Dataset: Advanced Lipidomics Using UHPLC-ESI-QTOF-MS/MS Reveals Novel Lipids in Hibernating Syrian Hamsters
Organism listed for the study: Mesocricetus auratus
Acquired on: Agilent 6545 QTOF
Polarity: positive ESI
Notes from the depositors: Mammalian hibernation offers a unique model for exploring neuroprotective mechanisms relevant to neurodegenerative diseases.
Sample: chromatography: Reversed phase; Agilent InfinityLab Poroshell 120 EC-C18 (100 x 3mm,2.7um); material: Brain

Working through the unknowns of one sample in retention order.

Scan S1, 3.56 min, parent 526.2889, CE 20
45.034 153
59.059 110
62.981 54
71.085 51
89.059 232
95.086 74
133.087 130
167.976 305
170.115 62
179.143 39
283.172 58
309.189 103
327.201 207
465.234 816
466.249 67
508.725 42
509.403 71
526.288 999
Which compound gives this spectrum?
Low-mass fragments fit 89.059 C4H9O2+, 71.085 C5H11+, 59.059 C2H7N2+, 45.034 C2H5O+. No formula scored well. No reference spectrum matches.

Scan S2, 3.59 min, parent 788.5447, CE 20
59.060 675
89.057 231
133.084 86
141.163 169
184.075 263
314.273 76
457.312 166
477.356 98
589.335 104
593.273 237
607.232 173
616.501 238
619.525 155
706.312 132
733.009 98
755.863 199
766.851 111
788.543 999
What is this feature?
Low-mass fragments fit 141.163 C10H21+, 59.060 C2H7N2+. No formula scored well. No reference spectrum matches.

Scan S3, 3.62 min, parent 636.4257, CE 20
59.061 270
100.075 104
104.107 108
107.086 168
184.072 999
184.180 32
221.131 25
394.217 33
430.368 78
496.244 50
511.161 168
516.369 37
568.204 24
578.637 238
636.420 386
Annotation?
Low-mass fragments fit 104.107 C5H14NO+, 59.061 C2H7N2+. No formula scored well. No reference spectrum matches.
